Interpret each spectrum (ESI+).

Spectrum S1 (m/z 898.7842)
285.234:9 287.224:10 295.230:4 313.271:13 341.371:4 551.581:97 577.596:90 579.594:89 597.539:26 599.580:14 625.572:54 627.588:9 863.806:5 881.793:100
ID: Ion formula probably C57H104NO6+. Retention time: 4241 s.

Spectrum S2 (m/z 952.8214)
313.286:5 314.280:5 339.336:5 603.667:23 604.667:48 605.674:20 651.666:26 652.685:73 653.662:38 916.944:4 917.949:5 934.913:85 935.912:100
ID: Ion formula probably C61H108NO6+. What was isolated is the M+2 isotope of that ion. Retention time: 4231 s.

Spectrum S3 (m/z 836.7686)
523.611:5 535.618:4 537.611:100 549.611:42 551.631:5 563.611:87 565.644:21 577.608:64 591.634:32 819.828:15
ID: Ion formula probably C52H102NO6+. This scan alone may not settle the call. Retention time: 4242 s.

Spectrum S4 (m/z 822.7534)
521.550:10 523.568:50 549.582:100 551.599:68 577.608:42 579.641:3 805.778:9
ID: Ion formula probably C51H100NO6+. This scan alone may not settle the call. Retention time: 4241 s.

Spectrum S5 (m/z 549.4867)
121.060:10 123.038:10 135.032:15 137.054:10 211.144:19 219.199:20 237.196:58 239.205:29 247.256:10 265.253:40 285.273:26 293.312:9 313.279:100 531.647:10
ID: Ion formula probably C35H65O4+. This scan alone may not settle the call. Retention time: 4242 s.

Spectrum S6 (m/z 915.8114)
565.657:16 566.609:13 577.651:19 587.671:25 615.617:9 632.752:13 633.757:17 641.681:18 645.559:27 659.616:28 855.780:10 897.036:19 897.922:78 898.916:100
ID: Ion formula probably C57H107N2O6+. Another ion of the same compound would help confirm this. Retention time: 4235 s.

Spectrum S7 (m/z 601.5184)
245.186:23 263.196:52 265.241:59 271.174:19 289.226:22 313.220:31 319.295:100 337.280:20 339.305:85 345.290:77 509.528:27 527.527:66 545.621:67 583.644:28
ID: Ion formula probably C39H69O4+. Retention time: 4247 s.

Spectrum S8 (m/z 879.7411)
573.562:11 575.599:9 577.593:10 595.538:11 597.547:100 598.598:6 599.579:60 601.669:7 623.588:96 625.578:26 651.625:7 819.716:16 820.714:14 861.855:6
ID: Composition C55H100NaO6+; not identified further. This scan alone may not settle the call. Retention time: 4245 s.

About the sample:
Organism or sample type: Homo sapiens
Instrument: LTQ Orbitrap Velos
Study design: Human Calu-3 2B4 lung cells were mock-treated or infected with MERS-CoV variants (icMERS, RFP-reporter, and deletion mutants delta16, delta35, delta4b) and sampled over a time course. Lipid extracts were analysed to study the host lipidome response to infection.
This injection: material: Calu-3 2B4 cells; method: lipidomics, positive mode; treatment: MERS-CoV delta4b mutant infection; time: 12 hours
Project: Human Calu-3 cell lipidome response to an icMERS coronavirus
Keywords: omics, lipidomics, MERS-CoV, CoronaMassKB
